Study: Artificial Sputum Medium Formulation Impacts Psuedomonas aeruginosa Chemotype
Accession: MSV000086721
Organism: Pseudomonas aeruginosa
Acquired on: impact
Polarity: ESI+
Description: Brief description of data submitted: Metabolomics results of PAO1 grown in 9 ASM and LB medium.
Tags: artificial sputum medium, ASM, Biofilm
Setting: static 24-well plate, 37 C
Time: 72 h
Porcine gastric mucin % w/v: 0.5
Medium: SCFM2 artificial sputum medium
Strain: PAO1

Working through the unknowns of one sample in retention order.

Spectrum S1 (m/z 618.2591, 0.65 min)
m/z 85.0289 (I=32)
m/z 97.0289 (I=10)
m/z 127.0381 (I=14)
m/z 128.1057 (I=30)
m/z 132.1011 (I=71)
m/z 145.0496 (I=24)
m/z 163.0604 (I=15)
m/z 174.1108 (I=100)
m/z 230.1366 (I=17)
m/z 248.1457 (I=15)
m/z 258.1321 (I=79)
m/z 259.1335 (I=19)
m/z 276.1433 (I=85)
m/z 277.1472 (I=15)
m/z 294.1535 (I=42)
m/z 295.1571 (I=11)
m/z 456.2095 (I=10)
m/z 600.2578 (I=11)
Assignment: C24H44NO17+; most likely C24H43NO17 as [M+H]+. No structure assigned.
Peak formulas, by exact mass: 85.0289 C4H5O2+; 97.0289 C5H5O2+; 127.0381 C6H7O3+; 128.1057 C7H14NO+; 132.1011 C6H14NO2+; 145.0496 C6H9O4+; 163.0604 C6H11O5+; 258.1321 C12H20NO5+; 276.1433 C12H22NO6+; 294.1535 C12H24NO7+

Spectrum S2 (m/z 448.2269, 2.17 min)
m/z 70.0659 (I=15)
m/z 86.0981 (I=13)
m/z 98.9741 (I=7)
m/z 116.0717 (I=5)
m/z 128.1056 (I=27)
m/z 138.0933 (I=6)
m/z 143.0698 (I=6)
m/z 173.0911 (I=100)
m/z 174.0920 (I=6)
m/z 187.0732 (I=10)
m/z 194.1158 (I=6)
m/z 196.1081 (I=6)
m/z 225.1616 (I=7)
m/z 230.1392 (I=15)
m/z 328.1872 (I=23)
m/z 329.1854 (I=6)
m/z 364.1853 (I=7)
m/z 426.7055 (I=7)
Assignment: Best ion formula, uncertain: C19H34N3O9+.
Peak formulas, by exact mass: 128.1056 C7H14NO+; 143.0698 C7H11O3+; 173.0911 C7H13N2O3+; 196.1081 C9H14N3O2+; 328.1872 C17H28O6+•; 364.1853 C18H26N3O5+ loss of CH8O4
Candidates for C19H33N3O9 [M+H]+, with the chance of each: CC(C)CC(NCC(=O)C(O)C(O)C(O)CO)C(=O)N1CCCC1C(=O)NCC(=O)O (in silico) 0.12; not listed 0.88

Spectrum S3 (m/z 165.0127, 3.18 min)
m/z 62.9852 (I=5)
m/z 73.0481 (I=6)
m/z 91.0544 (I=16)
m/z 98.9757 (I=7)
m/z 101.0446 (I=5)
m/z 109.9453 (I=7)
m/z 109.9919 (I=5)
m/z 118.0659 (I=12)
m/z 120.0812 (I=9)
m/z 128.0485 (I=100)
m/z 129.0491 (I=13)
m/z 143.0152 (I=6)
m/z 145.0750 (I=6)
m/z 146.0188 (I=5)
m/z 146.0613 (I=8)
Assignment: No confident formula. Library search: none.

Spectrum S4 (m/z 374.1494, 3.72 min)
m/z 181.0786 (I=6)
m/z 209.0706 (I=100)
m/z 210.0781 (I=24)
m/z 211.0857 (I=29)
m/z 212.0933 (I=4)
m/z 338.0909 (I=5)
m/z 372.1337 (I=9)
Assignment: Candidate ion formulas, none certain: C19H21FN3O4+, score 0.33. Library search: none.

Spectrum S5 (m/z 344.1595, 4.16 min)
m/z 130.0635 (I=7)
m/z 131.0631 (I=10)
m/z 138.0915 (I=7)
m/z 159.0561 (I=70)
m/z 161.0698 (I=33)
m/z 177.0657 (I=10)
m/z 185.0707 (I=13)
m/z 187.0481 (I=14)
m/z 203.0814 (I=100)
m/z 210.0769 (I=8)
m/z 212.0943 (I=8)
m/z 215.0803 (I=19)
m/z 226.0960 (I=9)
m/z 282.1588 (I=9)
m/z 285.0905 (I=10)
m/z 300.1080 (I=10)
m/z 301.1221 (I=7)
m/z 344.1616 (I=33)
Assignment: Reads as calcium adduct ion (CaC14H28N2O5+).

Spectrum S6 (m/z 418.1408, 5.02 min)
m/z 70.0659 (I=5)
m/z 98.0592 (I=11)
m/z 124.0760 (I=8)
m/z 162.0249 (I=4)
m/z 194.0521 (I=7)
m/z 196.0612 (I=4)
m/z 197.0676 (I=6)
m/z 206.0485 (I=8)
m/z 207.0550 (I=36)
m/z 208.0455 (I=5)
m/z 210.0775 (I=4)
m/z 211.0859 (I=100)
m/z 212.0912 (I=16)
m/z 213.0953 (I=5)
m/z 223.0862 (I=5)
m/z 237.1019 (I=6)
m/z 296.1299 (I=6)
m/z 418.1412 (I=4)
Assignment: Best ion formula, uncertain: C20H24N3O5S+.
Peak formulas, by exact mass: 98.0592 C5H8NO+; 124.0760 C7H10NO+; 207.0550 C13H7N2O+; 211.0859 C13H11N2O+; 223.0862 C14H11N2O+; 237.1019 C15H13N2O+; 418.1412 precursor

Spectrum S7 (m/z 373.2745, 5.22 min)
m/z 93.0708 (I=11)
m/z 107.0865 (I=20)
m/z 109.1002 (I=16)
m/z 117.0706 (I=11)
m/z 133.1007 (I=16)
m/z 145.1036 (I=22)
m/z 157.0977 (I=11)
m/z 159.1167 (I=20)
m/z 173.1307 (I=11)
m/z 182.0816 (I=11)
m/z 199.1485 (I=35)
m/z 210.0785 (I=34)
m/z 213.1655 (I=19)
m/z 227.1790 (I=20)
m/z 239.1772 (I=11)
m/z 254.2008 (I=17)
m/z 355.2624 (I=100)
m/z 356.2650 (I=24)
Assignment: By mass alone: 159.1167 C12H15+, 133.1007 C10H13+, 109.1002 C8H13+. No confident formula. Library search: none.

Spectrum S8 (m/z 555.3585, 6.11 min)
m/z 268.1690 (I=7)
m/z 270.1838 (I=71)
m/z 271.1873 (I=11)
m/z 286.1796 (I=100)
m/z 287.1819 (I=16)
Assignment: Candidate ion formulas, none certain: C27H52N2NaO8+, score 0.17. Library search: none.

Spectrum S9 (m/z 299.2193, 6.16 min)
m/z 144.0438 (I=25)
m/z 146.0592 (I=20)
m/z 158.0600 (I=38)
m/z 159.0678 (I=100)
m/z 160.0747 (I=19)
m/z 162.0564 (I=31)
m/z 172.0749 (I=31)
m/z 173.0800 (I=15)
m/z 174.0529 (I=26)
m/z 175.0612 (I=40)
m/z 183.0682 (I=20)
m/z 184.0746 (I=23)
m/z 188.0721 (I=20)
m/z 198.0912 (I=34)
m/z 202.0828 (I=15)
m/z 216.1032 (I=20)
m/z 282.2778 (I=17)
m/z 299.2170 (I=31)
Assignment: Best ion formula, uncertain: C17H31O4+. This spectrum alone may not be enough to confirm it. Some main peaks are unassigned, so the spectrum may be mixed.

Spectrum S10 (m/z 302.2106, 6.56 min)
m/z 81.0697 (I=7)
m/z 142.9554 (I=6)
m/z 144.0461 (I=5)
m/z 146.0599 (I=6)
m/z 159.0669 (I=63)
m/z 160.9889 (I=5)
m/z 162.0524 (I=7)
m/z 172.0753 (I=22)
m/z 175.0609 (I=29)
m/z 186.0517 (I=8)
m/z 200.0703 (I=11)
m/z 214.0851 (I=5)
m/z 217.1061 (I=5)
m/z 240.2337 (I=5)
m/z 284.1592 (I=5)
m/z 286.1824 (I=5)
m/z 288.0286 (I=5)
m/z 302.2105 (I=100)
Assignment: C19H28NO2+; most likely C19H27NO2 as [M+H]+. No structure assigned.
Peak formulas, by exact mass: 81.0697 C6H9+; 146.0599 C9H8NO+; 159.0669 C10H9NO+•; 172.0753 C11H10NO+; 302.2105 precursor

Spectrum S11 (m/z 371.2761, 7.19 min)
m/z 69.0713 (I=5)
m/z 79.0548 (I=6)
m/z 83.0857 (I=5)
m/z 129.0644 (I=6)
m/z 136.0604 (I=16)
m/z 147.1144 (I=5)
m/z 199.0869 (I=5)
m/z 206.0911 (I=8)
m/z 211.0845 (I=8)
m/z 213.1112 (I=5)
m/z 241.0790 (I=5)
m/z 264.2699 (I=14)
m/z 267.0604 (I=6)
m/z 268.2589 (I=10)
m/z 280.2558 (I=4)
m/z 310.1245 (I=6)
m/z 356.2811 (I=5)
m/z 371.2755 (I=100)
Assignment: Best ion formula, uncertain: C19H40NaO5+. This ion alone may not settle the call.

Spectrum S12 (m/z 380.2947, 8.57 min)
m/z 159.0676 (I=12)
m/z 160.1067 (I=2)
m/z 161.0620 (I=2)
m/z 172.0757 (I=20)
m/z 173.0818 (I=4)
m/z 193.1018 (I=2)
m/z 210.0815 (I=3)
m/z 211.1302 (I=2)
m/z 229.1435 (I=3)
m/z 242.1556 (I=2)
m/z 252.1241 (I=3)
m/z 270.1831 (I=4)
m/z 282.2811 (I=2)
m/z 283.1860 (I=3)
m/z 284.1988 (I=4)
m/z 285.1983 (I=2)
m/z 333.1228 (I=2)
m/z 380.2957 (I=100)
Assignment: By mass alone: 160.1067 C6H14N3O2+. Candidate ion formulas, none certain: C26H38NO+, score 0.21. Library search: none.

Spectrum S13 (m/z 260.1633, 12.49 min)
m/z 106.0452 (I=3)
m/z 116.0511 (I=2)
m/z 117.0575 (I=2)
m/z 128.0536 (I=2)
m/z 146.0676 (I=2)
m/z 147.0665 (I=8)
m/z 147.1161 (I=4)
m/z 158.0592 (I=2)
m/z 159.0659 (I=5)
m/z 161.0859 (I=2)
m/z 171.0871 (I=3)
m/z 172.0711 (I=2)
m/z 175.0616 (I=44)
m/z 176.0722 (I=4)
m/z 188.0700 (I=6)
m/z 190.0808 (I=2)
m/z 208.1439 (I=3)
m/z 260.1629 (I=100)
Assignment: Likely 2-heptyl-3-hydroxy-4(1H)-Quinolone, CCCCCCCc1nc2ccccc2c(O)c1O (C16H21NO2, [M+H]+). A better scan would help confirm this.
Peak formulas, by exact mass: 147.0665 C9H9NO+•; 147.1161 C11H15+; 158.0592 C10H8NO+; 175.0616 C10H9NO2+•; 188.0700 C11H10NO2+ (piece *CCc1nc2ccccc2c(O)c1O); 260.1629 precursor
Candidates for C16H21NO2 [M+H]+, with the chance of each: 2-heptyl-3-hydroxy-4(1H)-Quinolone, CCCCCCCc1nc2ccccc2c(O)c1O 0.78; not listed 0.22
